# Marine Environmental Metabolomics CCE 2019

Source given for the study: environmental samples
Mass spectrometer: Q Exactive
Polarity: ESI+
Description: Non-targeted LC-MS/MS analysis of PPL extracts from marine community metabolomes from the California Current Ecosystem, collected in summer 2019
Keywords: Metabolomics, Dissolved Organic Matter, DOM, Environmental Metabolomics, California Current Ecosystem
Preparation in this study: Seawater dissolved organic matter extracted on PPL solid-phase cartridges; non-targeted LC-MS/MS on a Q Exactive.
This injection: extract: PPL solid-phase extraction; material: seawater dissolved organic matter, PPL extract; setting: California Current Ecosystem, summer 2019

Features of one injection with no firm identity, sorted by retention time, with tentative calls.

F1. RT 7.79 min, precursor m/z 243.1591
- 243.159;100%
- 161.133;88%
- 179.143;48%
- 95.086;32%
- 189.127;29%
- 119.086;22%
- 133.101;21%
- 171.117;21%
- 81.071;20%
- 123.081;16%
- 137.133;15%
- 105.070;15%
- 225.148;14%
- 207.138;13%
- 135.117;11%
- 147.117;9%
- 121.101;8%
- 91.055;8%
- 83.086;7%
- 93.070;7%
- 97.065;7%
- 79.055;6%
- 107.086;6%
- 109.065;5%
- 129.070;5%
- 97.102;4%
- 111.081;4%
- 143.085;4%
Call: Fragment formulas: 179.143 C12H19O+, 161.133 C12H17+. Likely formula C13H22O4 ([M+H]+, ion C13H23O4+). Class: Fatty Acyls.

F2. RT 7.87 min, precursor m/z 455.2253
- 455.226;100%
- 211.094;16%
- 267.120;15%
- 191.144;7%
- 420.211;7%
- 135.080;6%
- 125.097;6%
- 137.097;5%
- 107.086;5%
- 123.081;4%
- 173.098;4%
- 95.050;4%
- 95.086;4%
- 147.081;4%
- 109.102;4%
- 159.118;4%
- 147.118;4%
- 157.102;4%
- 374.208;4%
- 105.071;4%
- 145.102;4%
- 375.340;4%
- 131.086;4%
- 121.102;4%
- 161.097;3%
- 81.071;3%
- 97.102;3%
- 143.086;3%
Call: Likely formula C21H36O9 ([M+Na]+, ion C21H36NaO9+). This ion alone may not settle the call.

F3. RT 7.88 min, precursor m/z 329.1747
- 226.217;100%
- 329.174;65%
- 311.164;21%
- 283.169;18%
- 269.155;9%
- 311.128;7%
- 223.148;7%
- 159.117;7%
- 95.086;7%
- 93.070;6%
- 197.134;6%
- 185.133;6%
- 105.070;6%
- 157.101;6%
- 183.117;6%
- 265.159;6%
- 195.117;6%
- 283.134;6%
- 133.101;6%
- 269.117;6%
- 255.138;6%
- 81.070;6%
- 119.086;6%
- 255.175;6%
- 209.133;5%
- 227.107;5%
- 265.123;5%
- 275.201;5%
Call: Ion formula C20H25O4+; adduct and structure open. A better scan would help confirm this.

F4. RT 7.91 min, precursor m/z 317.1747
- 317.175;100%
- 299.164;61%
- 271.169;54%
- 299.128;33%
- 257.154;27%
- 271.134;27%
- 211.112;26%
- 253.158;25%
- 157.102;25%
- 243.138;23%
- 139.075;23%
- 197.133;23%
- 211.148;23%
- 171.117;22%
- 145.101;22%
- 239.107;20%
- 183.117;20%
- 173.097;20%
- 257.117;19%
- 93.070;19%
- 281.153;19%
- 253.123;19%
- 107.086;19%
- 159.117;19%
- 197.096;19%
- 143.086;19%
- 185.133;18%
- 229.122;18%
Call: Likely formula C19H24O4 ([M+H]+, ion C19H25O4+).

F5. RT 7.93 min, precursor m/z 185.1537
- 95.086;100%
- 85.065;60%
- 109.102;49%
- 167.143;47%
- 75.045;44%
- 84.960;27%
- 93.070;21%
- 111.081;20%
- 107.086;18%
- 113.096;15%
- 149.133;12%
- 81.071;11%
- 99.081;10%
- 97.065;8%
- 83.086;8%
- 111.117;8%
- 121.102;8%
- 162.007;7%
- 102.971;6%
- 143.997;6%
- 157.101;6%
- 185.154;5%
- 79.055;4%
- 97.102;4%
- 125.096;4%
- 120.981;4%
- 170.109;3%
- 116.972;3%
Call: Likely formula C11H20O2 ([M+H]+, ion C11H21O2+).

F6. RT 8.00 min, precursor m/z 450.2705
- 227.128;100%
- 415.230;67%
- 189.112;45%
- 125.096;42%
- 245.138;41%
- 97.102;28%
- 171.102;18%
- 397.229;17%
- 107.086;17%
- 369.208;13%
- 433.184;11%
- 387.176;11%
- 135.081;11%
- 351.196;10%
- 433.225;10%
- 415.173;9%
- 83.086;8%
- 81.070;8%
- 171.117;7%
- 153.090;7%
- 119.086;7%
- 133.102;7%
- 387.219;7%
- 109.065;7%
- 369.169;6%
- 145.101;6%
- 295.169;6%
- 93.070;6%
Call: Ion formula probably C21H40NO9+.

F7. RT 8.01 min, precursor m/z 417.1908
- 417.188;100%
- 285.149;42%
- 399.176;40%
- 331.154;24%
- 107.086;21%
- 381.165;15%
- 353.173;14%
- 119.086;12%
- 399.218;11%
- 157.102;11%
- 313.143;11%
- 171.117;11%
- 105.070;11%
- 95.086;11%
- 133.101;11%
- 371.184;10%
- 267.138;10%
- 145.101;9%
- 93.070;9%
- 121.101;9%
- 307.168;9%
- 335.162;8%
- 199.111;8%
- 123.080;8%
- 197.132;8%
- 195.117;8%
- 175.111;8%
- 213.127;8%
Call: Neutral losses: C5H8O4 to 285.149. Fragments with one fitting formula: 157.102 C12H13+, 123.080 C8H11O+, 121.101 C9H13+, 119.086 C9H11+, 107.086 C8H11+, 105.070 C8H9+, 95.086 C7H11+, 93.070 C7H9+.

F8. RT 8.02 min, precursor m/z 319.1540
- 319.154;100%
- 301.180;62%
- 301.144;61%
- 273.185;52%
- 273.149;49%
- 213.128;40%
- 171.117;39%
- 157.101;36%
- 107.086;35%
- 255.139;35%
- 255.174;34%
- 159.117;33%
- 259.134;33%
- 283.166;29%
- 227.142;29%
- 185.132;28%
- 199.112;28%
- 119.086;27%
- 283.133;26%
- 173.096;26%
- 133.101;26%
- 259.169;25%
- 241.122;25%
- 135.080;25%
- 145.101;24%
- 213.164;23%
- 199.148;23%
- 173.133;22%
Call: Ion formula C18H23O5+; adduct and structure open.
